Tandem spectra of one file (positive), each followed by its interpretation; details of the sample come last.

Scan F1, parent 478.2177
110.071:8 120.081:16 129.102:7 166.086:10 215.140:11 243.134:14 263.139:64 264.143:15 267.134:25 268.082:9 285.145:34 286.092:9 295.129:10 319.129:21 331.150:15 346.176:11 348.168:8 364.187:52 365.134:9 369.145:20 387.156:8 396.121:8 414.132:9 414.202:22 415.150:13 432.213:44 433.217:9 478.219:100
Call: Likely formula C23H31N3O8 ([M+H]+, ion C23H32N3O8+). Estimated probability 0.81. Elutes at 2.7 min.
Fragment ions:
  478.219 C23H32N3O8+ precursor
  432.213 C22H30N3O6+ (loss of CH2O2)
  415.150 C21H23N2O7+ (loss of C2H9NO)
  414.202 C22H28N3O5+ (loss of CH2O2 + H2O)
  387.156 C20H23N2O6+ (loss of C3H9NO2)
  369.145 C20H21N2O5+ (loss of C3H11NO3)
  365.134 C17H21N2O7+ (loss of C6H11NO)
  364.187 C18H26N3O5+ (loss of C5H6O3)
  348.168 C18H24N2O5+•
  346.176 C18H24N3O4+ (loss of C5H8O4)
  331.150 C14H23N2O7+ (loss of C9H9NO)
  319.129 C16H19N2O5+ (loss of C7H13NO3)
  295.129 C14H19N2O5+ (loss of C9H13NO3)
  286.092 C12H16NO7+ (loss of C11H16N2O)
  285.145 C13H21N2O5+ (loss of C10H11NO3)
  268.082 C12H14NO6+
  267.134 C13H19N2O4+
  263.139 C14H19N2O3+
  243.134 C11H19N2O4+
  215.140 C10H19N2O3+
  166.086 C9H12NO2+
  129.102 C6H13N2O+
  120.081 C8H10N+
  110.071 C5H8N3+

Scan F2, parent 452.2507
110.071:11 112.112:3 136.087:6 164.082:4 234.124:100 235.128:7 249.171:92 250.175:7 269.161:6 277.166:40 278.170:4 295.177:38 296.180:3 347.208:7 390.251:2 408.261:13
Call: Ion formula probably C21H34N5O6+. Estimated probability 0.60. Elutes at 2.8 min.
Fragment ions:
  408.261 C20H34N5O4+ (loss of CO2)
  347.208 C18H27N4O3+ (loss of C3H7NO3)
  295.177 C14H23N4O3+ (loss of C7H11NO3)
  277.166 C14H21N4O2+ (loss of C7H13NO4)
  269.161 C12H21N4O3+ (loss of C9H13NO3)
  249.171 C13H21N4O+
  234.124 C12H16N3O2+
  136.087 C7H10N3+
  110.071 C5H8N3+

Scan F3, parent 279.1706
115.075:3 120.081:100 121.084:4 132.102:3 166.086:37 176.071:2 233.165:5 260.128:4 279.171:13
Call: [M+H]+ of C15H22N2O3; a weak lead is 2-[[(2S)-2-amino-3-phenylpropanoyl]amino]hexanoic acid, CCCCC(NC(=O)C(N)Cc1ccccc1)C(=O)O or something close to it. Estimated probability 0.52. Elutes at 2.6 min.
Fragment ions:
  279.171 C15H23N2O3+ precursor
  233.165 C14H21N2O+ (loss of CH2O2)
  166.086 C9H12NO2+ (loss of C6H11NO)
  120.081 C8H10N+ (loss of C7H13NO3)

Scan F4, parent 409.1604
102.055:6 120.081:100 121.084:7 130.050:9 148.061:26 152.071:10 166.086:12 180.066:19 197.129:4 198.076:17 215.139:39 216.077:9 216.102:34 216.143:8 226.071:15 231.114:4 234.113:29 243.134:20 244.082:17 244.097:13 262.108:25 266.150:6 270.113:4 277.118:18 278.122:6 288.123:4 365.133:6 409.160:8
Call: [M+H]+ of C19H24N2O8; a weak lead is O=C(O)CCCC(=O)NC(CCC(=O)O)C(=O)NC(Cc1ccccc1)C(=O)O or something close to it. Estimated probability 0.52. Elutes at 2.8 min.
Fragment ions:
  409.160 C19H25N2O8+ precursor
  277.118 C14H17N2O4+ (loss of C5H8O4)
  270.113 C16H16NO3+ (loss of C3H9NO5)
  262.108 C14H16NO4+ (loss of C5H9NO4)
  244.097 C14H14NO3+ (loss of C5H11NO5)
  244.082 C10H14NO6+ (loss of C9H11NO2)
  243.134 C11H19N2O4+ (loss of C8H6O4)
  234.113 C13H16NO3+ (loss of C6H9NO5)
  231.114 C13H15N2O2+ (loss of C6H10O6)
  226.071 C10H12NO5+ (loss of C9H13NO3)
  216.102 C13H14NO2+ (loss of C6H11NO6)
  215.139 C10H19N2O3+ (loss of C9H6O5)
  198.076 C9H12NO4+
  180.066 C9H10NO3+
  166.086 C9H12NO2+
  152.071 C8H10NO2+
  148.061 C5H10NO4+
  130.050 C5H8NO3+
  120.081 C8H10N+
  102.055 C4H8NO2+
Ranked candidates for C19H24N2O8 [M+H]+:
  O=C(O)CCCC(=O)NC(CCC(=O)O)C(=O)NC(Cc1ccccc1)C(=O)O, p=0.33
  not listed, p=0.67

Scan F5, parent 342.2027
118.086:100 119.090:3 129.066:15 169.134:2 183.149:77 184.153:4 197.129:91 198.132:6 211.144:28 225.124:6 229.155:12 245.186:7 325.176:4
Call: Ion formula probably C16H28N3O5+. A better scan would help confirm this. Estimated probability 0.83. Elutes at 2.7 min.
Fragment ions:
  245.186 C12H25N2O3+ (loss of C4H3NO2)
  229.155 C11H21N2O3+ (loss of C5H7NO2)
  225.124 C11H17N2O3+ (loss of C5H11NO2)
  211.144 C11H19N2O2+ (loss of C5H9NO3)
  197.129 C10H17N2O2+ (loss of C6H11NO3)
  183.149 C10H19N2O+ (loss of C6H9NO4)
  129.066 C5H9N2O2+
  118.086 C5H12NO2+

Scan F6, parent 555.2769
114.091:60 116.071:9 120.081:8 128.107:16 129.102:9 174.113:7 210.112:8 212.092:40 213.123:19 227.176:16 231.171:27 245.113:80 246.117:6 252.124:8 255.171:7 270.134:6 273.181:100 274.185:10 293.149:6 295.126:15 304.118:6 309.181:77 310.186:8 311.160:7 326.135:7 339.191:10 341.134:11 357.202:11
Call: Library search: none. No confident formula. Precursor loses C12H20O10 to 231.171. Small ions: 174.113 C8H16NO3+, 129.102 C6H13N2O+, 128.107 C7H14NO+, 120.081 C8H10N+, 116.071 C5H10NO2+, 114.091 C6H12NO+. Elutes at 2.7 min.

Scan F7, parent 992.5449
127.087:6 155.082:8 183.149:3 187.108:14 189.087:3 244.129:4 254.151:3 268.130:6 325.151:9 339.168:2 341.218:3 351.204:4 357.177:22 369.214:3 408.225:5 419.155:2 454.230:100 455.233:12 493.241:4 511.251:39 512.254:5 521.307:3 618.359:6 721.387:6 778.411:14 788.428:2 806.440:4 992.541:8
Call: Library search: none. No confident formula. Small ions: 155.082 C7H11N2O2+, 127.087 C6H11N2O+. Elutes at 2.6 min.

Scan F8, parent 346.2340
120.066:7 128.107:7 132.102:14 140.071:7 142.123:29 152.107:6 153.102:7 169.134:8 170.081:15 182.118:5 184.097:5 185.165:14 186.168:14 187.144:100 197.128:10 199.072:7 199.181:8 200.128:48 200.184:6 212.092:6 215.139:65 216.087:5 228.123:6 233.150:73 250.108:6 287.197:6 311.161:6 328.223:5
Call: [M+H]+ of C16H31N3O5; a weak lead is Thr-Leu-Ile, CCC(C)C(NC(=O)C(CC(C)C)NC(=O)C(N)C(C)O)C(=O)O or something close to it. Estimated probability 0.50. Elutes at 2.6 min.
Fragment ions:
  328.223 C16H30N3O4+ (loss of H2O)
  287.197 C14H27N2O4+ (loss of C2H5NO)
  233.150 C10H21N2O4+ (loss of C6H11NO)
  228.123 C11H18NO4+ (loss of C5H14N2O)
  216.087 C9H14NO5+ (loss of C7H18N2)
  215.139 C10H19N2O3+ (loss of C6H13NO2)
  200.128 C10H18NO3+ (loss of C6H14N2O2)
  199.181 C11H23N2O+ (loss of C5H9NO4)
  197.128 C10H17N2O2+ (loss of C6H15NO3)
  187.144 C9H19N2O2+ (loss of C7H13NO3)
  185.165 C10H21N2O+ (loss of C6H11NO4)
  184.097 C9H14NO3+ (loss of C7H18N2O2)
  182.118 C10H16NO2+ (loss of C6H16N2O3)
  170.081 C8H12NO3+ (loss of C8H20N2O2)
  169.134 C9H17N2O+ (loss of C7H15NO4)
  153.102 C8H13N2O+ (loss of C8H19NO4)
  152.107 C9H14NO+ (loss of C7H18N2O4)
  142.123 C8H16NO+
  140.071 C7H10NO2+
  132.102 C6H14NO2+
  128.107 C7H14NO+
  120.066 C4H10NO3+

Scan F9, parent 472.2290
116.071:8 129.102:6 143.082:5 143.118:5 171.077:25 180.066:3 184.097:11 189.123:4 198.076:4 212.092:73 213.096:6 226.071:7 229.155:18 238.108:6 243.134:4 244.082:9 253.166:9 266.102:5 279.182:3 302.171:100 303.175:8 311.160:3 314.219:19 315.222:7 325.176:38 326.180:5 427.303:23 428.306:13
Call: Likely formula C21H33N3O9 ([M+H]+, ion C21H34N3O9+). A better scan would help confirm this. Estimated probability 0.89. Elutes at 2.8 min.
Fragment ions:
  325.176 C16H25N2O5+ (loss of C5H9NO4)
  302.171 C13H24N3O5+ (loss of C8H10O4)
  266.102 C13H16NO5+
  244.082 C10H14NO6+
  238.108 C12H16NO4+
  229.155 C11H21N2O3+
  226.071 C10H12NO5+
  212.092 C10H14NO4+
  184.097 C9H14NO3+
  171.077 C7H11N2O3+
  143.118 C7H15N2O+
  143.082 C6H11N2O2+
  129.102 C6H13N2O+
  116.071 C5H10NO2+

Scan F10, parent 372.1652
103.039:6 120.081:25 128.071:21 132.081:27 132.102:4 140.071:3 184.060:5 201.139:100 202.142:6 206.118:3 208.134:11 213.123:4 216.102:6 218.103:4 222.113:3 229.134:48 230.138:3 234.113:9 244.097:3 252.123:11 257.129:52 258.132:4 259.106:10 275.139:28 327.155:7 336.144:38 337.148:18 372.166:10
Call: Likely formula C17H25NO8 ([M+H]+, ion C17H26NO8+). Much of the strong signal is not assigned to this ion. Elutes at 2.9 min.

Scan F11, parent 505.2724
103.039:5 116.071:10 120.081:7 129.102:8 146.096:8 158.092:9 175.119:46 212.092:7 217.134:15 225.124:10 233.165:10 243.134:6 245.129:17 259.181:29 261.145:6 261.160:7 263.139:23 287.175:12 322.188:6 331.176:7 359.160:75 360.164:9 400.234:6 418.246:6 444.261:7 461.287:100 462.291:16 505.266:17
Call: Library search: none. No confident formula. Small ions: 158.092 C6H12N3O2+, 146.096 C10H12N+, 129.102 C6H13N2O+, 120.081 C8H10N+, 116.071 C5H10NO2+, 103.039 C4H7O3+. Elutes at 2.7 min.

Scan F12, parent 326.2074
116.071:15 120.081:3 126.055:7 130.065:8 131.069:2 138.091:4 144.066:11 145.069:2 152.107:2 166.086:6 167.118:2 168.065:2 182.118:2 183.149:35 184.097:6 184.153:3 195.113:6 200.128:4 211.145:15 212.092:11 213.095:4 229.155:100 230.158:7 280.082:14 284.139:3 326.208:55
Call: [M+H]+ of C16H27N3O4; a weak lead is Pro-Pro-Ile, CCC(C)C(NC(=O)C1CCCN1C(=O)C1CCCN1)C(=O)O or something close to it. Likely class: Polypeptides. Estimated probability 0.50. Elutes at 2.8 min.
Fragment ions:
  326.208 C16H28N3O4+ precursor
  229.155 C11H21N2O3+ (loss of C5H7NO)
  212.092 C10H14NO4+ (loss of C6H14N2)
  211.145 C11H19N2O2+ (loss of C5H9NO2)
  195.113 C10H15N2O2+ (loss of C6H13NO2)
  184.097 C9H14NO3+ (loss of C7H14N2O)
  183.149 C10H19N2O+ (loss of C6H9NO3)
  166.086 C9H12NO2+ (loss of C7H16N2O2)
  144.066 C6H10NO3+ (loss of C10H18N2O)
  138.091 C8H12NO+ (loss of C8H16N2O3)
  130.065 C9H8N+ (loss of C7H20N2O4)
  126.055 C6H8NO2+
  116.071 C5H10NO2+
Ranked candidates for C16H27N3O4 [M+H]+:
  Pro-Ile-Pro, CCC(C)C(NC(=O)C1CCCN1)C(=O)N1CCCC1C(=O)O, p=0.20
  Pro-Pro-Ile, CCC(C)C(NC(=O)C1CCCN1C(=O)C1CCCN1)C(=O)O, p=0.11
  Pro-Leu-Pro, CC(C)CC(NC(=O)C1CCCN1)C(=O)N1CCCC1C(=O)O, p=0.08
  Pro-Pro-Leu, CC(C)CC(NC(=O)C1CCCN1C(=O)C1CCCN1)C(=O)O, p=0.05
  not listed, p=0.56

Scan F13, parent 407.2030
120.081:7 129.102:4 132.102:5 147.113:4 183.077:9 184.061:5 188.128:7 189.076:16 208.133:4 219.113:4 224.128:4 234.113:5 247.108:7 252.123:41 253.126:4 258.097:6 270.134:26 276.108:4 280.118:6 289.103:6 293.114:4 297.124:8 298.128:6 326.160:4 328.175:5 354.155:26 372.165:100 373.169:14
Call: Ion formula probably C17H31N2O9+. Another ion of the same compound would help confirm this. Estimated probability 0.72. Elutes at 2.6 min.
Fragment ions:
  372.165 C17H26NO8+ (loss of H2O + NH3)
  354.155 C17H24NO7+ (loss of 2 H2O + NH3)
  328.175 C16H26NO6+ (loss of CH5NO3)
  298.128 C14H20NO6+ (loss of C3H11NO3)
  293.114 C14H17N2O5+ (loss of C3H14O4)
  289.103 C11H17N2O7+ (loss of C6H14O2)
  280.118 C14H18NO5+ (loss of C3H13NO4)
  276.108 C11H18NO7+ (loss of C6H13NO2)
  270.134 C13H20NO5+ (loss of C4H11NO4)
  258.097 C11H16NO6+ (loss of C6H15NO3)
  208.133 C12H18NO2+ (loss of C5H13NO7)
  189.076 C8H13O5+
  188.128 C9H18NO3+
  184.061 C8H10NO4+
  183.077 C8H11N2O3+
  132.102 C6H14NO2+
  129.102 C6H13N2O+
  120.081 C8H10N+

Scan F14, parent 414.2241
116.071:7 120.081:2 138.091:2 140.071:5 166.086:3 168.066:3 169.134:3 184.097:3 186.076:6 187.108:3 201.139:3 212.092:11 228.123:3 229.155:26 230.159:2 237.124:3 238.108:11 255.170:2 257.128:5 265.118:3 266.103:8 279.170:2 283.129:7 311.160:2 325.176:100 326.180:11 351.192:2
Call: Likely formula C19H31N3O7 ([M+H]+, ion C19H32N3O7+). Estimated probability 0.71. Elutes at 2.8 min.
Fragment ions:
  325.176 C16H25N2O5+ (loss of C3H7NO2)
  283.129 C13H19N2O5+ (loss of C6H13NO2)
  266.103 C13H16NO5+ (loss of C6H16N2O2)
  238.108 C12H16NO4+ (loss of C7H16N2O3)
  229.155 C11H21N2O3+ (loss of C8H11NO4)
  212.092 C10H14NO4+
  186.076 C8H12NO4+
  140.071 C7H10NO2+
  116.071 C5H10NO2+

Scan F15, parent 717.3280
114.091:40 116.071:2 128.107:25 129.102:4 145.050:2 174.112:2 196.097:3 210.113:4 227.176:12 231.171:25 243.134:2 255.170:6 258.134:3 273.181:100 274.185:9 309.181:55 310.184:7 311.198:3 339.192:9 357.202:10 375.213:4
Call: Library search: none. Candidate ion formulas, none certain: C42H45N4O7+ 0.08. Small ions: 128.107 C7H14NO+, 114.091 C6H12NO+. Elutes at 2.6 min.

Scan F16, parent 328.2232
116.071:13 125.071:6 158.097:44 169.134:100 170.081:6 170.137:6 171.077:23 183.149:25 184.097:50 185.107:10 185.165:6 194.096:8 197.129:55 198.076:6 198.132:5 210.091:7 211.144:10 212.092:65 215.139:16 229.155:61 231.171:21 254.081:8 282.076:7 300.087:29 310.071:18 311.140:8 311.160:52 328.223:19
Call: [M+H]+ of C16H29N3O4; a weak lead is CCC(C)C(NC(=O)C1CCCN1C(=O)C(N)C(C)C)C(=O)O or something close to it. Estimated probability 0.50. Elutes at 2.7 min.
Fragment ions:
  328.223 C16H30N3O4+ precursor
  231.171 C11H23N2O3+ (loss of C5H7NO)
  229.155 C11H21N2O3+ (loss of C5H9NO)
  215.139 C10H19N2O3+ (loss of C6H11NO)
  212.092 C10H14NO4+ (loss of C6H16N2)
  211.144 C11H19N2O2+ (loss of C5H11NO2)
  198.076 C9H12NO4+ (loss of C7H18N2)
  197.129 C10H17N2O2+ (loss of C6H13NO2)
  185.165 C10H21N2O+ (loss of C6H9NO3)
  184.097 C9H14NO3+ (loss of C7H16N2O)
  183.149 C10H19N2O+ (loss of C6H11NO3)
  171.077 C7H11N2O3+ (loss of C9H19NO)
  170.081 C8H12NO3+ (loss of C8H18N2O)
  169.134 C9H17N2O+ (loss of C7H13NO3)
  158.097 C11H12N+ (loss of C5H18N2O4)
  125.071 C6H9N2O+
  116.071 C5H10NO2+

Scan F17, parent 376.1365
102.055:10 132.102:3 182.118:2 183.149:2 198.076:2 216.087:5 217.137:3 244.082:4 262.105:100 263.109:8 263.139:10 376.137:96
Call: Ion formula probably C17H23NNaO7+. Estimated probability 0.67. Elutes at 2.9 min.
Fragment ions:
  376.137 C17H23NNaO7+ precursor
  262.105 C12H17NNaO4+ (loss of C5H6O3)
  244.082 C10H14NO6+ (loss of C7H9NaO)
  216.087 C9H14NO5+ (loss of C8H9NaO2)
  102.055 C4H8NO2+

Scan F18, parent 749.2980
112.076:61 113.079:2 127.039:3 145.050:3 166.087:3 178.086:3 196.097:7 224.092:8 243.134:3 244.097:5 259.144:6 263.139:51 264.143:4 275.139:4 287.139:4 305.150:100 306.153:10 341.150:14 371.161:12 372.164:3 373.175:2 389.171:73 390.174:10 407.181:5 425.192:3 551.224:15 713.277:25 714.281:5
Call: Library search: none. No confident formula. Precursor loses 2 H2O to 713.277. Small ions: 112.076 C6H10NO+. Elutes at 2.7 min.

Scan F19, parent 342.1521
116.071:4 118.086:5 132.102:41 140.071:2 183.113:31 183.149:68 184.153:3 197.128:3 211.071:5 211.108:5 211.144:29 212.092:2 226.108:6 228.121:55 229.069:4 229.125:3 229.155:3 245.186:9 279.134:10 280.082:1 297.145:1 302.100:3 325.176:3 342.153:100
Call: Composition C14H25NNaO7+; not identified further. Another ion of the same compound would help confirm this. Elutes at 2.9 min.

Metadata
Sample origin: Streptomyces mirabilis
Instrument: Q Exactive
Study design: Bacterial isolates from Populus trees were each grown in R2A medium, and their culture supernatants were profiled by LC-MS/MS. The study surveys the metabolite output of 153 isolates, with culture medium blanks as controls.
Strain: Streptomyces mirabilis
Method: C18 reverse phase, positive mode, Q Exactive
Medium: R2A
Extract: methanol-water (1:1)
Material: culture supernatant
Project: Populus trees 153 microbial isolates
